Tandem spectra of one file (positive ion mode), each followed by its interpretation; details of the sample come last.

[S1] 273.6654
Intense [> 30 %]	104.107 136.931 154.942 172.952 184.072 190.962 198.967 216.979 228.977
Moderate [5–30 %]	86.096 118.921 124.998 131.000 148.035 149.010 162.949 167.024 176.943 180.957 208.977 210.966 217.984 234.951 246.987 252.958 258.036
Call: Reads as inorganic or metal-containing ion. Estimated probability 0.80. Observed at 6.7 min.

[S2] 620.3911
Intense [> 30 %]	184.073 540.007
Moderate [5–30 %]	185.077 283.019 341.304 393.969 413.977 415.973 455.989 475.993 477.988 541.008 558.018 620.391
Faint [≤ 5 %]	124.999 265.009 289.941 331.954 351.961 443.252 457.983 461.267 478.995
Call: Tentative composition C31H59NO9P+. Observed at 7.0 min.
Peak assignments: 184.073 = C5H15NO4P+; 341.304 = C21H41O3+; 620.391 = C31H59NO9P+ (precursor)

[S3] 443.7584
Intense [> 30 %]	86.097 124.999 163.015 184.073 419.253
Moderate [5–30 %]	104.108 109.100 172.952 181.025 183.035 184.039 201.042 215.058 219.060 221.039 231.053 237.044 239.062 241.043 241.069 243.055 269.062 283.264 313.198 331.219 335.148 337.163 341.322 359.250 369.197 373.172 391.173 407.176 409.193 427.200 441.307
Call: No annotation. Observed at 7.3 min.

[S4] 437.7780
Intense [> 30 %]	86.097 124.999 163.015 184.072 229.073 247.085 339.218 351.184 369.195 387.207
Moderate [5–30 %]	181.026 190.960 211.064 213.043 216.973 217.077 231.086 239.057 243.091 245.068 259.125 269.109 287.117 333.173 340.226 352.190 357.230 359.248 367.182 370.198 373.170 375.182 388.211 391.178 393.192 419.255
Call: No annotation. Observed at 8.1 min.

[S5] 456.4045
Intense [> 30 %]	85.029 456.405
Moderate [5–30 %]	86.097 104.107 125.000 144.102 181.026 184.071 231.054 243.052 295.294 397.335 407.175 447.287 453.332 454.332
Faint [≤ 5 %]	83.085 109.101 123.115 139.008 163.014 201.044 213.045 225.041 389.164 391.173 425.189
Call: Ion formula C27H54NO4+; adduct and structure open. This scan alone may not settle the call. Estimated probability 0.96. Observed at 8.3 min.
Peak assignments: 83.085 = C6H11+; 85.029 = C4H5O2+; 104.107 = C5H14NO+; 109.101 = C8H13+; 144.102 = C7H14NO2+; 456.405 = C27H54NO4+ (precursor)

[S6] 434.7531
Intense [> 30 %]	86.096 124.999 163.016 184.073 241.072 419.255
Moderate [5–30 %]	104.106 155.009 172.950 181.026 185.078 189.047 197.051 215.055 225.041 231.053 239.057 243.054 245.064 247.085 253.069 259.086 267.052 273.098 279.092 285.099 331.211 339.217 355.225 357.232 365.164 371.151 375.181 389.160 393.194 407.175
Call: Not annotated. Observed at 8.3 min.

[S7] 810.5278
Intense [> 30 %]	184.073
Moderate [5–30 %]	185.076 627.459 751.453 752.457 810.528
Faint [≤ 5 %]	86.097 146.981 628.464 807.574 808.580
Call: Likely formula C44H76NO10P ([M+H]+, ion C44H77NO10P+). Class: Glycerophospholipids. This scan alone may not settle the call. Estimated probability 0.84. Observed at 8.7 min.
Peak assignments: 184.073 = C5H15NO4P+; 751.453 = C41H68O10P+; 810.528 = C44H77NO10P+ (precursor)
Ranked candidates: 3% CCCCCCCCCCCCCCCC(=O)OCC(COP(=O)([O-])OCC[N+](C)(C)C)OC(=O)CCCC=CCC1C=CC(=O)C1=CC1OC1CCCCC as [M+H]+; 3% CCCCCC=CC=CC(=O)CCCCCCCC(=O)OC(COC(=O)CCCCCCCCc1oc(CCC)c(C)c1C)COP(=O)(O)OCC[N+](C)(C)C as [M+H]+; 3% CCC=CCC(O)C=CC=CCCCCCCCC(=O)OC(COC(=O)CCCCCCCCc1oc(CCC)c(C)c1C)COP(=O)(O)OCC[N+](C)(C)C as [M+H]+; 3% CCC=CCC(O)C=CC=CCCCCCCCC(=O)OCC(COP(=O)(O)OCC[N+](C)(C)C)OC(=O)CCCCCCCCc1oc(CCC)c(C)c1C as [M+H]+; 88% none of these

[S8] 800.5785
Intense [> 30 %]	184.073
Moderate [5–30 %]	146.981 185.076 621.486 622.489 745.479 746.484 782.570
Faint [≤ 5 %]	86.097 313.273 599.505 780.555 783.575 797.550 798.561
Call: Tentatively the lipid PC 36:3;O (C44H82NO9P, [M+H]+). Estimated probability 0.57. Observed at 9.1 min.
Peak assignments: 86.097 = C5H12N+; 184.073 = C5H15NO4P+; 782.570 = C44H81NO8P+

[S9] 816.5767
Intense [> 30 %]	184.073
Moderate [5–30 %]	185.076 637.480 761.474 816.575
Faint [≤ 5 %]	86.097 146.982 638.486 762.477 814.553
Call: Tentative composition C44H83NO10P+. Estimated probability 0.81. Observed at 9.4 min.
Peak assignments: 184.073 = C5H15NO4P+; 816.575 = C44H83NO10P+ (precursor)

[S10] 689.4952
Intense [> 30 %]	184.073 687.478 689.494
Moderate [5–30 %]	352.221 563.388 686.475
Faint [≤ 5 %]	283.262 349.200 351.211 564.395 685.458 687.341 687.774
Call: Tentative formulas, best first: C39H70NaO8+ (score 0.24, explains 79%). Observed at 9.6 min.

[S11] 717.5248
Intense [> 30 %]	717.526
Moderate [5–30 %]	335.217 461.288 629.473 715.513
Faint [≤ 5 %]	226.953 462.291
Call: Likely formula C41H74O8 ([M+Na]+, ion C41H74NaO8+). Observed at 10.6 min.

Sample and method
Organism or sample type: Mus musculus
Instrument: impact
Preparation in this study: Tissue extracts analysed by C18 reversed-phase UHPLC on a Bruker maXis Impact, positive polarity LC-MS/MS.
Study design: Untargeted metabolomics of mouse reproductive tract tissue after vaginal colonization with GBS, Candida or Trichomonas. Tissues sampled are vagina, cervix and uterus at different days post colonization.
Treatment: GBS colonization
Method: C18 RP-UHPLC positive maXis Impact
Material: uterus
